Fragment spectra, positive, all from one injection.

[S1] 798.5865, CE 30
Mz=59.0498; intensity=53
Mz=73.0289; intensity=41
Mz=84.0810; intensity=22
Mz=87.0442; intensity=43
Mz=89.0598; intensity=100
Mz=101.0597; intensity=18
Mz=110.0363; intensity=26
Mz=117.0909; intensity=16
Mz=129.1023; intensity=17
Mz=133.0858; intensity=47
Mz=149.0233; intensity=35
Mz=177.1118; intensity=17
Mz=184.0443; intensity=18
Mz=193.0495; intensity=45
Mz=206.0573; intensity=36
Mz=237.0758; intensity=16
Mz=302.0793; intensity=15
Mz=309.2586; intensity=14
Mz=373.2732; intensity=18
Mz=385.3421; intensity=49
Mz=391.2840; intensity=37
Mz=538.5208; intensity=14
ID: Tentatively 12-Ketolithocholic acid, CC(CCC(=O)O)C1CCC2C3CCC4CC(O)CCC4(C)C3CC(=O)C12C (C24H38O4, [2M+NH4]+). This ion alone may not settle the call. The spectrum may be mixed. Retention time: 12.7 min.
Assigned peaks: 59.0498 = C3H7O+ | 73.0289 = C3H5O2+ | 84.0810 = C5H10N+ | 87.0442 = C4H7O2+ | 101.0597 = C5H9O2+ | 110.0363 = C6H6O2+• | 117.0909 = C6H13O2+ | 149.0233 = C8H5O3+ | 184.0443 = C4H10NO7+ | 193.0495 = C10H9O4+ | 206.0573 = C11H10O4+• | 237.0758 = C12H13O5+ | 302.0793 = C16H14O6+• | 309.2586 = C23H33+ | 373.2732 = C24H37O3+ | 391.2840 = C24H39O4+ | 538.5208 = C34H68NO3+

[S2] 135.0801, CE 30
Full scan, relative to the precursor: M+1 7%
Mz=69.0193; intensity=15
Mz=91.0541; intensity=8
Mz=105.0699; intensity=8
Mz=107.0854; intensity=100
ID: C9H11O+; most likely C9H10O as [M+H]+. No structure assigned. Class: Benzene and substituted derivatives. Retention time: 12.7 min.
Assigned peaks: 91.0541 = C7H7+ (C2H4O lost) | 105.0699 = C8H9+ (CH2O lost) | 107.0854 = C8H11+ (CO lost)
Ranked candidates for C9H10O [M+H]+: 3,4-Dimethylbenzaldehyde, Cc1ccc(C=O)cc1C, p=15% | 2,4-Dimethylbenzaldehyde, Cc1ccc(C=O)c(C)c1, p=7% | 3,5-Dimethylbenzaldehyde, Cc1cc(C)cc(C=O)c1, p=4% | other, p=74%

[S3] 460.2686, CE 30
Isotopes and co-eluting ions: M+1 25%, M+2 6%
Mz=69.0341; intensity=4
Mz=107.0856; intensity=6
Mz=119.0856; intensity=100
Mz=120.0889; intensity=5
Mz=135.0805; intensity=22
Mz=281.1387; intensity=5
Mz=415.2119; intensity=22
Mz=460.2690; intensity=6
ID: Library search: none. Candidate ion formulas, none certain: C26H38NO6+ (91% of fragment height). Assuming C26H38NO6+: assigned ions: 415.2119 C24H31O6+, 281.1387 C15H21O5+, 135.0805 C9H11O+, 119.0856 C9H11+, 107.0856 C8H11+, 69.0341 C4H5O+. Mass differences fit C2H7N to 415.2119. Retention time: 12.8 min.

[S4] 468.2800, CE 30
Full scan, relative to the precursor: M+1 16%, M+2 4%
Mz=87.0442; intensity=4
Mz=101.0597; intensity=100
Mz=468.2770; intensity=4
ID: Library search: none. Candidate ion formulas, none certain: C21H42NO10+ (87% of fragment height). The first would be C21H38O10 as [M+NH4]+. By mass alone: 101.0597 C5H9O2+. Retention time: 12.8 min.

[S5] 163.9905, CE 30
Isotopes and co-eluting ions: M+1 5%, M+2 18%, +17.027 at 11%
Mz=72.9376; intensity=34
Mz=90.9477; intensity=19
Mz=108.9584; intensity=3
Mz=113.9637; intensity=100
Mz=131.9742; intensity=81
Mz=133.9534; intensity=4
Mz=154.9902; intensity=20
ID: Likely inorganic or metal-containing ion. Retention time: 12.8 min.

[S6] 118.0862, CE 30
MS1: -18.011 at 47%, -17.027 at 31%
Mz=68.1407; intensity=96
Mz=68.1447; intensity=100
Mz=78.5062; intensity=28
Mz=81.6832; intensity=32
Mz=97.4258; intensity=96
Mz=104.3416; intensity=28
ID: Tentative composition C5H12NO2+. This scan alone may not settle the call. Much of the strong signal is not assigned to this ion. Retention time: 12.8 min.

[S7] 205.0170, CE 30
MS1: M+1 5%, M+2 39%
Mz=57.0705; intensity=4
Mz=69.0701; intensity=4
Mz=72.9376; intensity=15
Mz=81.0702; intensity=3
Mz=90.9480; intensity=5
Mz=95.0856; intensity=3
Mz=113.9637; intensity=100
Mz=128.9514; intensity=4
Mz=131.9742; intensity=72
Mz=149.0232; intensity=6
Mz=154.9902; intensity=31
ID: Likely inorganic or metal-containing ion. Retention time: 12.8 min.

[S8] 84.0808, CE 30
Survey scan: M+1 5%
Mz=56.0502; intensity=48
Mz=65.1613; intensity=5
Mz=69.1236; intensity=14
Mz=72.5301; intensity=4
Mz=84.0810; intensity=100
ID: Ion formula C5H10N+; adduct and structure open. This scan alone may not settle the call. Retention time: 12.8 min.
Assigned peaks: 56.0502 = C3H6N+ (C2H4 lost) | 84.0810 = precursor

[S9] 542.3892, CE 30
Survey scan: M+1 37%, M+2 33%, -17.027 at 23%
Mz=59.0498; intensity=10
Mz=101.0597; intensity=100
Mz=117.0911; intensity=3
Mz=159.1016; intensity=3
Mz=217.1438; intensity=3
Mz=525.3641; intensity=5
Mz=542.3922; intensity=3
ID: C26H56NO10+; most likely C26H52O10 as [M+NH4]+. No structure assigned. Retention time: 12.8 min.
Assigned peaks: 59.0498 = C3H7O+ | 101.0597 = C5H9O2+ | 525.3641 = C26H53O10+ (NH3 lost) | 542.3922 = precursor
Ranked candidates for C26H52O10 [M+NH4]+: CC(=O)OCC(C)OCC(C)OCC(C)OCC(C)OCC(C)OCC(C)OCC(C)OCC(C)O (in silico), p=15% | CC(=O)OCCCOCCCOCCCOCCCOCCCOCCCOCCCOCCCO, p=9% | CC(=O)OC(C)COC(C)COC(C)COC(C)COC(C)COC(C)COC(C)COC(C)CO (in silico), p=3% | other, p=73%

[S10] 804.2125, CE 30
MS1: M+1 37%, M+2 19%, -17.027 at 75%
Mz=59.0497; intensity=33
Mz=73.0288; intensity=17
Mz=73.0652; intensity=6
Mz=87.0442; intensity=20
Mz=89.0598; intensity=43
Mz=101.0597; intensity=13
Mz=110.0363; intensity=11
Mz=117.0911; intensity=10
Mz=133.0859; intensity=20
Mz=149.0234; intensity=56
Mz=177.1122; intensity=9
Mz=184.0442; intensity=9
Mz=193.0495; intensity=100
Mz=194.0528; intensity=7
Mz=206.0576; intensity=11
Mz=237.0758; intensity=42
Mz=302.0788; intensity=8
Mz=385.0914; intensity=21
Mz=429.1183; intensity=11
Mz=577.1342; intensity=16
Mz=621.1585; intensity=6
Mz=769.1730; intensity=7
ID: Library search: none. No formula scored well. By mass alone: 117.0911 C6H13O2+, 101.0597 C5H9O2+, 89.0598 C4H9O2+, 87.0442 C4H7O2+, 73.0652 C4H9O+, 73.0288 C3H5O2+, 59.0497 C3H7O+. Retention time: 12.9 min.

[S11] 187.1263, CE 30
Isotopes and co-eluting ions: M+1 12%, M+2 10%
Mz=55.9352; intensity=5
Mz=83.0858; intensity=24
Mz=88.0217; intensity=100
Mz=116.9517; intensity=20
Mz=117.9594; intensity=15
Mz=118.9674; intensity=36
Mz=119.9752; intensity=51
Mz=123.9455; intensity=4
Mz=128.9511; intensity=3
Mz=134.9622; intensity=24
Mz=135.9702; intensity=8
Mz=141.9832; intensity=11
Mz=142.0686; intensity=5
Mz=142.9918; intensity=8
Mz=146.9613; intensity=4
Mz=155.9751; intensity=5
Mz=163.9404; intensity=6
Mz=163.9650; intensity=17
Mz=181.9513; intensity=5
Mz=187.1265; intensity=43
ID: Tentative composition C9H19N2S+. The call may need more than this one scan. Much of the strong signal is not assigned to this ion. Retention time: 12.9 min.

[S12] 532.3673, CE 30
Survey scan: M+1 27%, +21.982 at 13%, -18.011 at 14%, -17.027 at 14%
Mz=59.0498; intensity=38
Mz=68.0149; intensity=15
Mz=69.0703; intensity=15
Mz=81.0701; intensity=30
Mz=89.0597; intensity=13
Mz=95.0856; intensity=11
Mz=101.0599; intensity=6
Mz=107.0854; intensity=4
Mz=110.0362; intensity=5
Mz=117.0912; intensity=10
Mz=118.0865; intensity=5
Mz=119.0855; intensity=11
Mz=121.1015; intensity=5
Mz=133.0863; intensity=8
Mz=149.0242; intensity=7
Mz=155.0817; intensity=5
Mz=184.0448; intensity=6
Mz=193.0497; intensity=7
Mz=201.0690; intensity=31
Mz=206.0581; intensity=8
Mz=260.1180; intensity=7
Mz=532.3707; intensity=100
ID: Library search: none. No formula scored well. By mass alone: 155.0817 C7H11N2O2+, 121.1015 C9H13+, 119.0855 C9H11+, 118.0865 C5H12NO2+, 117.0912 C6H13O2+, 107.0854 C8H11+, 101.0599 C5H9O2+, 95.0856 C7H11+, 89.0597 C4H9O2+, 81.0701 C6H9+, 69.0703 C5H9+, 59.0498 C3H7O+. Retention time: 12.9 min.

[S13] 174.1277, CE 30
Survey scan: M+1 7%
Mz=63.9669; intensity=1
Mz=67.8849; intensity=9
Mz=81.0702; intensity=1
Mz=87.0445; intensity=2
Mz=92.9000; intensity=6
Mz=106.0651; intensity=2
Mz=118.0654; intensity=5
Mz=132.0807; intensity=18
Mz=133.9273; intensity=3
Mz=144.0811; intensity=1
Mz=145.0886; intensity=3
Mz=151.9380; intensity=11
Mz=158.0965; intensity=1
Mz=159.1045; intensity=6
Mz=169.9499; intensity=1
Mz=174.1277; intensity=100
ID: [M+H]+ of C12H15N; a weak lead is 2,2,4-Trimethyl-1,2-dihydroquinoline, CC1=CC(C)(C)Nc2ccccc21 or something close to it. Retention time: 12.9 min.
Assigned peaks: 81.0702 = C6H9+ (C6H7N lost) | 106.0651 = C7H8N+ (C5H8 lost) | 118.0654 = C8H8N+ (C4H8 lost) | 132.0807 = C9H10N+ (C3H6 lost) | 144.0811 = C10H10N+ (C2H6 lost) | 145.0886 = C10H11N+• | 158.0965 = C11H12N+ (CH4 lost) | 159.1045 = C11H13N+• | 174.1277 = precursor
Ranked candidates for C12H15N [M+H]+: 2,2,4-Trimethyl-1,2-dihydroquinoline, CC1=CC(C)(C)Nc2ccccc21, p=39% | other, p=61%

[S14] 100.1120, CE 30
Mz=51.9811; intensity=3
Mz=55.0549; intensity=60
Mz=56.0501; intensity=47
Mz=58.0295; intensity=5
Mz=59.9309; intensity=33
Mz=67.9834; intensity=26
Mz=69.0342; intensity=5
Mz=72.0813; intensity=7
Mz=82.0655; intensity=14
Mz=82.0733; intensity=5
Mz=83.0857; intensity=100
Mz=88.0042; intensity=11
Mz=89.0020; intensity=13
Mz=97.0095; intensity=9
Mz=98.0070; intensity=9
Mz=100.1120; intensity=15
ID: [M+H]+ of C6H13N, probably Cyclohexylamine, NC1CCCCC1. Class: Organonitrogen compounds. This scan alone may not settle the call. The spectrum may be mixed. Retention time: 12.9 min.
Assigned peaks: 55.0549 = C4H7+ (C2H7N lost) | 56.0501 = C3H6N+ (C3H8 lost) | 72.0813 = C4H10N+ (C2H4 lost) | 83.0857 = C6H11+ (NH3 lost) | 100.1120 = precursor
Ranked candidates for C6H13N [M+H]+: Cyclohexylamine, NC1CCCCC1, p=78% | other, p=22%

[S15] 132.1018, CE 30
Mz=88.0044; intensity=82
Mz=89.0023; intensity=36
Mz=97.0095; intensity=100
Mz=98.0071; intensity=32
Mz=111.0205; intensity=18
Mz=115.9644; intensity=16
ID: Ion formula C6H14NO2+; adduct and structure open. Much of the strong signal is not assigned to this ion. The spectrum may be mixed. Retention time: 12.9 min.

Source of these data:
MS platform: Thermo Scientific Q Exactive Plus
Accession: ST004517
